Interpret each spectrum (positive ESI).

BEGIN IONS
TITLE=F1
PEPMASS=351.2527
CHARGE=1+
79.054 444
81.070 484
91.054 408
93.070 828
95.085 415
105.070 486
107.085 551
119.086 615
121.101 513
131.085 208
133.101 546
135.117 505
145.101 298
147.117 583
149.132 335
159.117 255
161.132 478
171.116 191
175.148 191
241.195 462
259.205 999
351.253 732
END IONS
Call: Likely formula C21H34O4 ([M+H]+, ion C21H35O4+). Observed at 3.0 min.
Annotated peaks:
  m/z 351.253 precursor
  m/z 259.205 C18H27O+ loss of C3H8O3
  m/z 241.195 C18H25+
  m/z 175.148 C13H19+
  m/z 171.116 C13H15+
  m/z 161.132 C12H17+
  m/z 159.117 C12H15+
  m/z 149.132 C11H17+
  m/z 145.101 C11H13+
  m/z 131.085 C10H11+
  m/z 119.086 C9H11+
  m/z 107.085 C8H11+
  m/z 105.070 C8H9+
  m/z 95.085 C7H11+
  m/z 93.070 C7H9+
  m/z 91.054 C7H7+
  m/z 81.070 C6H9+
  m/z 79.054 C6H7+

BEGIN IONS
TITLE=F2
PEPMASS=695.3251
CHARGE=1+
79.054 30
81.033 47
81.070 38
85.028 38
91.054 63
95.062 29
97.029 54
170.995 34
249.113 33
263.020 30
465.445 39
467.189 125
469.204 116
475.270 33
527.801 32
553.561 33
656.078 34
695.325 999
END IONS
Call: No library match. No formula scored well. Fragments with one fitting formula: 97.029 C5H5O2+, 91.054 C7H7+, 85.028 C4H5O2+, 81.070 C6H9+, 81.033 C5H5O+, 79.054 C6H7+. Possible markers: 91.054 (benzyl or tropylium). Observed at 2.9 min.

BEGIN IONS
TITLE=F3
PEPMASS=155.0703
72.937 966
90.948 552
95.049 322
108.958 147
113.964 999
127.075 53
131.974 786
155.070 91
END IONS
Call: Ion formula C8H11O3+; adduct and structure open. Much of the strong signal is not assigned to this ion. Observed at 2.6 min.

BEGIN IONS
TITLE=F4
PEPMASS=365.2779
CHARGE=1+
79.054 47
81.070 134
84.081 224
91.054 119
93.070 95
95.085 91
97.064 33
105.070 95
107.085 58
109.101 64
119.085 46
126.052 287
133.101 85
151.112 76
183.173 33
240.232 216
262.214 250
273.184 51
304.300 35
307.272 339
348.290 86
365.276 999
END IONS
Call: Likely Lauramidopropyl betaine, CCCCCCCCCCCC(=O)NCCC[N+](C)(C)CC(=O)[O-] or a close isomer (C19H38N2O3, [M+Na]+). Observed at 3.3 min.
Annotated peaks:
  m/z 365.276 precursor
  m/z 307.272 C17H36N2NaO+ loss of C2H2O2
  m/z 262.214 C15H29NNaO+
  m/z 240.232 C15H30NO+
  m/z 151.112 C10H15O+
  m/z 126.052 C4H9NNaO2+
  m/z 119.085 C9H11+
  m/z 109.101 C8H13+
  m/z 107.085 C8H11+
  m/z 105.070 C8H9+
  m/z 97.064 C6H9O+
  m/z 95.085 C7H11+
  m/z 93.070 C7H9+
  m/z 91.054 C7H7+
  m/z 84.081 C5H10N+
  m/z 81.070 C6H9+
  m/z 79.054 C6H7+
Ranked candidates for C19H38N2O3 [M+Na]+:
  Lauramidopropyl betaine, CCCCCCCCCCCC(=O)NCCC[N+](C)(C)CC(=O)[O-] (0.86)
  not listed (0.14)

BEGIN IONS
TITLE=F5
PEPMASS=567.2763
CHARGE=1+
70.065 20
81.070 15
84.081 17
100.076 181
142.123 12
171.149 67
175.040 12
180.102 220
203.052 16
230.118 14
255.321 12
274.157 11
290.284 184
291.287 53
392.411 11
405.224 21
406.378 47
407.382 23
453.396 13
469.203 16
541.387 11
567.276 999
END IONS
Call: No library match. No formula scored well. Fragments with one fitting formula: 171.149 C9H19N2O+, 142.123 C8H16NO+, 100.076 C5H10NO+, 84.081 C5H10N+, 81.070 C6H9+, 70.065 C4H8N+. Observed at 3.2 min.

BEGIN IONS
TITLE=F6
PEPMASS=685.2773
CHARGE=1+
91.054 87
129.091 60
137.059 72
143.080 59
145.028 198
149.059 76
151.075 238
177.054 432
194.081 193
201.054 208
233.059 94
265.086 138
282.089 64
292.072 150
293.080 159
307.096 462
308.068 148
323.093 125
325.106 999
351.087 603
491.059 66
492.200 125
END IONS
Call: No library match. No formula scored well. Fragments with one fitting formula: 129.091 C7H13O2+, 91.054 C7H7+. Observed at 3.0 min.

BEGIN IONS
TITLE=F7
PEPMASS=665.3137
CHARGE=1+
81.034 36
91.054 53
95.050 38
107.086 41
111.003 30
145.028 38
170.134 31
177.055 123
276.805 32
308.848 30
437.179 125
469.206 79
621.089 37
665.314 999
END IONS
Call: Ion formula probably C32H50NaO13+. Observed at 3.0 min.
Annotated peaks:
  m/z 665.314 precursor
  m/z 177.055 C10H9O3+
  m/z 145.028 C9H5O2+
  m/z 107.086 C8H11+
  m/z 95.050 C6H7O+
  m/z 91.054 C7H7+
  m/z 81.034 C5H5O+

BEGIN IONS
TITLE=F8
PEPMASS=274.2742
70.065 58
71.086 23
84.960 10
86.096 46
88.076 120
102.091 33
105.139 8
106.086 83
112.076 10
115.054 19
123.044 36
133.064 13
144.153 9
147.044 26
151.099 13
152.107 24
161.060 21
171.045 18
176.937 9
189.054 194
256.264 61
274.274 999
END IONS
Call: Ion formula C16H36NO2+; adduct and structure open. Observed at 2.7 min.
Annotated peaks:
  m/z 274.274 precursor
  m/z 256.264 C16H34NO+ loss of H2O
  m/z 106.086 C4H12NO2+
  m/z 102.091 C5H12NO+
  m/z 88.076 C4H10NO+
  m/z 86.096 C5H12N+
  m/z 71.086 C5H11+
  m/z 70.065 C4H8N+

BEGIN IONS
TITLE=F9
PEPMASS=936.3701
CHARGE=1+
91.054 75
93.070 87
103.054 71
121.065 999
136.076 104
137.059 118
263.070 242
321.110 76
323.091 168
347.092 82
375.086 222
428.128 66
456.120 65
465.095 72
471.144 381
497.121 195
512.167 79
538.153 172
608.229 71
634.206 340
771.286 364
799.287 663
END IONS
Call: [M+H]+ of C54H53N3O12; a weak lead is COc1cc(C=C(Oc2cc3c(cc2OC)C=C(C(=O)NCCc2ccc(O)cc2)C(C(=O)NCCc2ccc(O)cc2)C3c2ccc(O)c(OC)c2)C(=O)NCCc2ccc(O)cc2)ccc1O or something close to it. Observed at 3.1 min.
Annotated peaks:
  m/z 771.286 C52H39N2O5+
  m/z 634.206 C37H32NO9+
  m/z 608.229 C36H34NO8+
  m/z 538.153 C37H20N3O2+
  m/z 471.144 C28H23O7+
  m/z 428.128 C29H18NO3+
  m/z 375.086 C22H15O6+
  m/z 347.092 C9H19N2O12+
  m/z 323.091 C19H15O5+
  m/z 263.070 C17H11O3+
  m/z 137.059 C8H9O2+
  m/z 136.076 C8H10NO+
  m/z 121.065 C8H9O+
  m/z 103.054 C8H7+
  m/z 93.070 C7H9+
  m/z 91.054 C7H7+
Ranked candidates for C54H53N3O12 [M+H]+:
  COc1cc(C=C(Oc2cc3c(cc2OC)C=C(C(=O)NCCc2ccc(O)cc2)C(C(=O)NCCc2ccc(O)cc2)C3c2ccc(O)c(OC)c2)C(=O)NCCc2ccc(O)cc2)ccc1O (0.25)
  not listed (0.75)

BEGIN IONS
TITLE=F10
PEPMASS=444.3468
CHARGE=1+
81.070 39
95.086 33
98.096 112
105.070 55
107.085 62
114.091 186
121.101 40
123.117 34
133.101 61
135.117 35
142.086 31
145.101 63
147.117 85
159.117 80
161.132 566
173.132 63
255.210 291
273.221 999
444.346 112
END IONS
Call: [M+H]+ of C28H45NO3; a weak lead is CC1CCC2(OC3CC4C5CCC6CC(O)CCC6(C)C5CCC4(C)C3C2C)N(C=O)C1 or something close to it. Likely class: Steroids and steroid derivatives. Observed at 3.2 min.
Annotated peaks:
  m/z 444.346 precursor
  m/z 273.221 C19H29O+
  m/z 255.210 C19H27+
  m/z 173.132 C13H17+
  m/z 161.132 C12H17+
  m/z 159.117 C12H15+
  m/z 145.101 C11H13+
  m/z 114.091 C6H12NO+
  m/z 107.085 C8H11+
  m/z 105.070 C8H9+
  m/z 98.096 C6H12N+
Ranked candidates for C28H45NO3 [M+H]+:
  CC1CCC2(OC3CC4C5CCC6CC(O)CCC6(C)C5CCC4(C)C3C2C)N(C=O)C1 (0.33)
  CC1CCC2(NC1)OC1CC3C4CCC5CC(OC=O)CCC5(C)C4CCC3(C)C1C2C (in silico) (0.05)
  not listed (0.62)

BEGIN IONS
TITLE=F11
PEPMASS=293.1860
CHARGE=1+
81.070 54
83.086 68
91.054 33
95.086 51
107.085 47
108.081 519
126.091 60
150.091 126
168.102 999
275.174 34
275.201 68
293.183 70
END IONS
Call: Ion formula C16H25N2O3+; adduct and structure open. A better scan would help confirm this. Observed at 3.3 min.
Annotated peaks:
  m/z 293.183 precursor
  m/z 168.102 C9H14NO2+
  m/z 150.091 C9H12NO+
  m/z 126.091 C7H12NO+
  m/z 108.081 C7H10N+
  m/z 107.085 C8H11+
  m/z 95.086 C7H11+
  m/z 83.086 C6H11+
  m/z 81.070 C6H9+

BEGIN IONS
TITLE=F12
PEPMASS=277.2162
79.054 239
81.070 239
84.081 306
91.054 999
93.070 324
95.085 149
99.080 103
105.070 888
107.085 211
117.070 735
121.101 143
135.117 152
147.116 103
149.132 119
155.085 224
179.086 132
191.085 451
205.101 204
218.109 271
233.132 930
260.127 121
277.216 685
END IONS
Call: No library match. No formula scored well. Fragments with one fitting formula: 149.132 C11H17+, 117.070 C9H9+, 107.085 C8H11+, 105.070 C8H9+, 99.080 C6H11O+, 95.085 C7H11+, 93.070 C7H9+, 91.054 C7H7+, 84.081 C5H10N+, 81.070 C6H9+, 79.054 C6H7+. Possible markers: 91.054 (benzyl or tropylium), 84.081 (lysine or pipecolate immonium). Observed at 2.8 min.

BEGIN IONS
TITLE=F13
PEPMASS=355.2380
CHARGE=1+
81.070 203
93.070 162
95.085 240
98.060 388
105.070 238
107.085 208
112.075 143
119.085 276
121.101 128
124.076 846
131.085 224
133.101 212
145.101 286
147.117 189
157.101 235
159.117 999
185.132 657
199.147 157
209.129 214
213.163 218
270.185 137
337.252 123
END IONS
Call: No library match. Formula candidates: C22H31N2O2+, score 0.76. If right, neutral C22H30N2O2, [M+H]+. If C22H31N2O2+: peaks explained: 270.185 C18H24NO+, 213.163 C16H21+, 199.147 C15H19+, 185.132 C14H17+, 159.117 C12H15+, 157.101 C12H13+, 145.101 C11H13+, 131.085 C10H11+, 124.076 C7H10NO+, 119.085 C9H11+, 112.075 C6H10NO+, 107.085 C8H11+, 105.070 C8H9+, 98.060 C5H8NO+, 95.085 C7H11+, 93.070 C7H9+, 81.070 C6H9+. Observed at 3.4 min.

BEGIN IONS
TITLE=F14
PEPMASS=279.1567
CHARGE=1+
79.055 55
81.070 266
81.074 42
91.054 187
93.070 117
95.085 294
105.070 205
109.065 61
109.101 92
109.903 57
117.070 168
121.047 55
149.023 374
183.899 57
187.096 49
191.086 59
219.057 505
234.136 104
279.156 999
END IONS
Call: Ion formula C14H24NaO4+; adduct and structure open. Another ion of the same compound would help confirm this. Observed at 3.3 min.
Annotated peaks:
  m/z 279.156 precursor
  m/z 187.096 C9H15O4+ loss of C5H9Na
  m/z 117.070 C9H9+
  m/z 109.101 C8H13+
  m/z 109.065 C7H9O+
  m/z 105.070 C8H9+
  m/z 95.085 C7H11+
  m/z 93.070 C7H9+
  m/z 91.054 C7H7+
  m/z 81.070 C6H9+
  m/z 79.055 C6H7+

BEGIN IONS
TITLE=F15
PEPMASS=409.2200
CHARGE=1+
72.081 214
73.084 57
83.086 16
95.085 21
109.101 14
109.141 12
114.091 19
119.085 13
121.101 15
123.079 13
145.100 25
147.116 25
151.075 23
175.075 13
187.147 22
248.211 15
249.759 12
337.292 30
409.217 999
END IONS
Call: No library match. No formula scored well. Fragments with one fitting formula: 119.085 C9H11+, 114.091 C6H12NO+, 109.101 C8H13+, 95.085 C7H11+, 83.086 C6H11+, 72.081 C4H10N+. Observed at 3.1 min.

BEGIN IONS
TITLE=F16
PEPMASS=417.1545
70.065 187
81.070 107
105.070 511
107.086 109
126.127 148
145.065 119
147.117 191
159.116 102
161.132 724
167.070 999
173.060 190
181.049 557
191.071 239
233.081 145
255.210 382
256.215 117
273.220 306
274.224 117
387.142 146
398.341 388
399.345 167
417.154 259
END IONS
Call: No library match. No formula scored well. Fragments with one fitting formula: 161.132 C12H17+, 159.116 C12H15+, 126.127 C8H16N+, 107.086 C8H11+, 105.070 C8H9+, 81.070 C6H9+, 70.065 C4H8N+. Possible markers: 70.065 (proline immonium). Observed at 2.6 min.

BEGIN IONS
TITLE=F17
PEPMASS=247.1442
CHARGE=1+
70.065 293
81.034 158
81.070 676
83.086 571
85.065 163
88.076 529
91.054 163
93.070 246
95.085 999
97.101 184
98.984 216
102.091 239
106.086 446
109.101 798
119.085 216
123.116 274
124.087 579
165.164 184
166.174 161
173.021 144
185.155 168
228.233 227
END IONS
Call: Ion formula probably C14H19N2O2+. Observed at 2.9 min.
Annotated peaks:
  m/z 119.085 C9H11+
  m/z 109.101 C8H13+
  m/z 106.086 C4H12NO2+
  m/z 102.091 C5H12NO+
  m/z 97.101 C7H13+
  m/z 95.085 C7H11+
  m/z 93.070 C7H9+
  m/z 91.054 C7H7+
  m/z 88.076 C4H10NO+
  m/z 85.065 C5H9O+
  m/z 83.086 C6H11+
  m/z 81.070 C6H9+
  m/z 81.034 C5H5O+
  m/z 70.065 C4H8N+

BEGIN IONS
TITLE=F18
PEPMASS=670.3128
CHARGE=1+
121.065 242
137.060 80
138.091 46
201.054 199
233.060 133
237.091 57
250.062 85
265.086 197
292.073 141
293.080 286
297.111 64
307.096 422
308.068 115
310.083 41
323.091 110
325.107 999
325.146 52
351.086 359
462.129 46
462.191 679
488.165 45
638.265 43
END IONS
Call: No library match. No formula scored well. Fragments with one fitting formula: 137.060 C8H9O2+, 121.065 C8H9O+. Observed at 2.8 min.

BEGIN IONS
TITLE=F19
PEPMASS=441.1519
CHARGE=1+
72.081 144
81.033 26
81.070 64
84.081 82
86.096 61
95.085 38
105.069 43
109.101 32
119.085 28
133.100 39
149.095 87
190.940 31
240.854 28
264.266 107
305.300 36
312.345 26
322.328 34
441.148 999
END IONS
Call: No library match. No formula scored well. Fragments with one fitting formula: 119.085 C9H11+, 109.101 C8H13+, 105.069 C8H9+, 95.085 C7H11+, 86.096 C5H12N+, 84.081 C5H10N+, 81.070 C6H9+, 81.033 C5H5O+, 72.081 C4H10N+. Possible markers: 86.096 (leucine or isoleucine immonium), 84.081 (lysine or pipecolate immonium). Observed at 3.0 min.

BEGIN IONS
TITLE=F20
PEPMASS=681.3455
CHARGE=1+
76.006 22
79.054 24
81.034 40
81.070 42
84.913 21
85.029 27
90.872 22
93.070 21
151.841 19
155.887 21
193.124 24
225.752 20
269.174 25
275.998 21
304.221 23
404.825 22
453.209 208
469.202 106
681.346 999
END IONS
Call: Ion formula probably C33H54NaO13+. Observed at 3.3 min.
Annotated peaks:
  m/z 681.346 precursor
  m/z 453.209 C21H34NaO9+
  m/z 269.174 C15H25O4+
  m/z 93.070 C7H9+
  m/z 85.029 C4H5O2+
  m/z 81.070 C6H9+
  m/z 81.034 C5H5O+
  m/z 79.054 C6H7+

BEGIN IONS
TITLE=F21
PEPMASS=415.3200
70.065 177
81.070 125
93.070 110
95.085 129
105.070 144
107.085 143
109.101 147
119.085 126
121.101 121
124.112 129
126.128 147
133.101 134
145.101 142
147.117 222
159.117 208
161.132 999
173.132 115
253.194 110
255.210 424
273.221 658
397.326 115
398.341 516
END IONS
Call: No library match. No formula scored well. Fragments with one fitting formula: 173.132 C13H17+, 161.132 C12H17+, 159.117 C12H15+, 145.101 C11H13+, 126.128 C8H16N+, 124.112 C8H14N+, 119.085 C9H11+, 109.101 C8H13+, 107.085 C8H11+, 105.070 C8H9+, 95.085 C7H11+, 93.070 C7H9+, 81.070 C6H9+, 70.065 C4H8N+. Possible markers: 70.065 (proline immonium). Observed at 3.2 min.

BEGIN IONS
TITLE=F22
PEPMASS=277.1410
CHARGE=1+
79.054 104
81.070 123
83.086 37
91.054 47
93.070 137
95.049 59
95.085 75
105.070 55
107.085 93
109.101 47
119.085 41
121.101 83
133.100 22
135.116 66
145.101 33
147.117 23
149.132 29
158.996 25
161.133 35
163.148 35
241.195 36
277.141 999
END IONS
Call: Likely formula C14H22O4 ([M+Na]+, ion C14H22NaO4+). Observed at 3.3 min.
Annotated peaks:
  m/z 277.141 precursor
  m/z 163.148 C12H19+
  m/z 161.133 C12H17+
  m/z 149.132 C11H17+
  m/z 145.101 C11H13+
  m/z 119.085 C9H11+
  m/z 109.101 C8H13+
  m/z 107.085 C8H11+
  m/z 105.070 C8H9+
  m/z 95.085 C7H11+
  m/z 95.049 C6H7O+
  m/z 93.070 C7H9+
  m/z 91.054 C7H7+
  m/z 83.086 C6H11+
  m/z 81.070 C6H9+
  m/z 79.054 C6H7+

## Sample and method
Organisms in the study include: Homo sapiens, Solanum lycopersicum
Mass spectrometer: Q Exactive
Sample metadata: material: mixture of extracts; method: C18-RTshift chromatography, positive mode, Q Exactive; group: mixture percent fecal 1_fecal 2_tomato_serum: 25_0_75_0; extract: 70/30 methanol/water, SPE
Dataset: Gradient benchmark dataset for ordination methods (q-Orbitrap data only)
